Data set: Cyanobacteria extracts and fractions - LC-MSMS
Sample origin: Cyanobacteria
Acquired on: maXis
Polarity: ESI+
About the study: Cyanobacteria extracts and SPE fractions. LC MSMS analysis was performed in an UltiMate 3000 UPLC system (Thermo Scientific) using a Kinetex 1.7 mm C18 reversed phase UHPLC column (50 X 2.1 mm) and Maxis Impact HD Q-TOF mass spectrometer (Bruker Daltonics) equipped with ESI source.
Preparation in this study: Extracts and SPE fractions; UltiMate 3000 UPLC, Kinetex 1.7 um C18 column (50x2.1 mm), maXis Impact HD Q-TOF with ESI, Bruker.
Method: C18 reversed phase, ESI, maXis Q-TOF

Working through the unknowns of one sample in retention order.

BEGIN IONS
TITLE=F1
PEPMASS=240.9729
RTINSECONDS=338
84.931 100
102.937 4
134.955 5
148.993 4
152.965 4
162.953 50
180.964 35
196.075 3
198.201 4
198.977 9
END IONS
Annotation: Reads as inorganic or metal-containing ion. (p = 0.80)

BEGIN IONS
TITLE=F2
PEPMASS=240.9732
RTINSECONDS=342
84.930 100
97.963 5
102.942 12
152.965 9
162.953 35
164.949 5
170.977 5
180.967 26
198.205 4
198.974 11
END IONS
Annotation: Reads as inorganic or metal-containing ion. (p = 0.80)

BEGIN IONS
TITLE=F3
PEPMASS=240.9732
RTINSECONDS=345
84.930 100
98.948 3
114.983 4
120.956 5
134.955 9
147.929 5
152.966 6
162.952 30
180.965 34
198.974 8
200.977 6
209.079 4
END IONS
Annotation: Reads as inorganic or metal-containing ion. (p = 0.80)

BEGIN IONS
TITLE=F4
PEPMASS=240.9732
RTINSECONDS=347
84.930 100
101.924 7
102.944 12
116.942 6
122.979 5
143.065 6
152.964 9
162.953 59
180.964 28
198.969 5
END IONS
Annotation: Reads as inorganic or metal-containing ion. (p = 0.80)

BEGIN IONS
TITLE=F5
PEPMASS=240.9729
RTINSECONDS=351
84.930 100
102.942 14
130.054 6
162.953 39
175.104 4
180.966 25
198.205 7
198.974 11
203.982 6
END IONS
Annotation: Reads as inorganic or metal-containing ion. (p = 0.80)

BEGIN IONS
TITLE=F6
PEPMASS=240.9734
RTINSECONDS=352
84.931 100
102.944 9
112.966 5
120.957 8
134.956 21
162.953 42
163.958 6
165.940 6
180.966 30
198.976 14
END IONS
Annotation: Reads as inorganic or metal-containing ion. (p = 0.80)

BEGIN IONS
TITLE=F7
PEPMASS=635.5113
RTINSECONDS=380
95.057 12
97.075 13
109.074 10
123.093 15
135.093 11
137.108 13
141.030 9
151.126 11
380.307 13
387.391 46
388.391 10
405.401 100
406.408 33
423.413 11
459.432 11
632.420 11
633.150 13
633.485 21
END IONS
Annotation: No annotation.

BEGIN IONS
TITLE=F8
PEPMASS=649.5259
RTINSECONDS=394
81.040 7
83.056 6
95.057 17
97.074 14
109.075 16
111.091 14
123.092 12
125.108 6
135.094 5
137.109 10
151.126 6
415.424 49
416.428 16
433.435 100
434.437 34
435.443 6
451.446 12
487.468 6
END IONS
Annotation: Not annotated.

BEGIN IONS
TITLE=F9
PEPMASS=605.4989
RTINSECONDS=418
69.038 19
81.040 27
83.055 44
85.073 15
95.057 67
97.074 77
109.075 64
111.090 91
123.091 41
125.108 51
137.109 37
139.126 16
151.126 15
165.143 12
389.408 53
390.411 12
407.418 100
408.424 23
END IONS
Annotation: No confident match or formula.

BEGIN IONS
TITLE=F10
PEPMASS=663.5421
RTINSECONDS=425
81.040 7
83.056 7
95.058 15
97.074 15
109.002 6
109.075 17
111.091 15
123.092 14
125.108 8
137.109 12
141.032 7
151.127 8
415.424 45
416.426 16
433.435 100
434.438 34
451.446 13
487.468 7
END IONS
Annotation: Not annotated.

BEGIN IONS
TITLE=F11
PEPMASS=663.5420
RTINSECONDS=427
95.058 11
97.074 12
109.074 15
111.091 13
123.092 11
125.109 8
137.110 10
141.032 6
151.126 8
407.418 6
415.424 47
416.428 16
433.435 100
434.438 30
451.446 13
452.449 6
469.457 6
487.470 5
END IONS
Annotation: No annotation.

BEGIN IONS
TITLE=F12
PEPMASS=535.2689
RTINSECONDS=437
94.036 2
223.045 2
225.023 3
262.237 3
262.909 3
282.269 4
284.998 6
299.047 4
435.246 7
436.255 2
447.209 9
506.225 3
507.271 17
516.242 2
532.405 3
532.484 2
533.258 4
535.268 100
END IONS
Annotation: Mass differences fit CO to 507.271.

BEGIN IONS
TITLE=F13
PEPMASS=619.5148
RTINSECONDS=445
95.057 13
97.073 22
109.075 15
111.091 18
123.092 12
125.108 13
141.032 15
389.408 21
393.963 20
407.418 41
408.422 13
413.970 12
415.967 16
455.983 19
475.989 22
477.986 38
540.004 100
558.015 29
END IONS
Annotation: Unassigned.

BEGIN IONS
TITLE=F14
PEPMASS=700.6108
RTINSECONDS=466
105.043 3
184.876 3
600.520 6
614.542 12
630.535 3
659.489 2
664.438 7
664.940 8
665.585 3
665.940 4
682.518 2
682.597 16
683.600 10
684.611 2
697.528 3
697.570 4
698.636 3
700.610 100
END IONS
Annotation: Formula candidates: C41H82NO7+ (46% of fragment height); C48H78NO2+ (46% of fragment height). Top candidate: [M+H]+ of C41H81NO7. Under C41H82NO7+: fragments: 682.597 C41H80NO6+, 630.535 C36H72NO7+, 600.520 C35H70NO6+. Mass differences fit H2O to 682.597.

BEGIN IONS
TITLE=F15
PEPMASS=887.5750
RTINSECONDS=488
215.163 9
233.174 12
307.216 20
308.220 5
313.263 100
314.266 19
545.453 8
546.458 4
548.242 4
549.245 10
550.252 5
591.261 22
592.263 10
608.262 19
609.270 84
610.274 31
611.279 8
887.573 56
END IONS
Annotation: Ion formula probably C55H75N4O6+. Class: Tetrapyrroles and derivatives. (p = 0.58).
Assigned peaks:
  215.163: C12H23O3+
  307.216: C21H27N2+
  549.245: C33H33N4O4+
  591.261: C35H35N4O5+
  609.270: C35H37N4O6+
  887.573: C55H75N4O6+ (precursor)
Structure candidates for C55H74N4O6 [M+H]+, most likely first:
  0.18 Bacteriochlorophyll B, CC=C1c2cc3[nH]c4c(c3C)C(=O)C(C(=O)OC)c4c3nc(cc4[nH]c(cc(n2)C1C)c(C(C)=O)c4C)C(C)C3CCC(=O)OCC=C(C)CCCC(C)CCCC(C)CCCC(C)C
  0.04 C=Cc1c2[nH]c(c1C)C=C1NC(=C3c4[nH]c(c(C)c4C(=O)C3C(=O)OC)C=c3[nH]c(c(C=O)c3CC)=C2)C(CCC(=O)OCC=C(C)CCCC(C)CCCC(C)CCCC(C)C)C1C
  0.04 C=Cc1c(=CO)c2cc3nc(c4c5nc(cc6[nH]c(cc1[nH]2)c(C)c6CC)=C(C)C5=C(O)C4C(=O)OC)C(CCC(=O)OCC=C(C)CCCC(C)CCCC(C)CCCC(C)C)C3C
  0.74 none of these
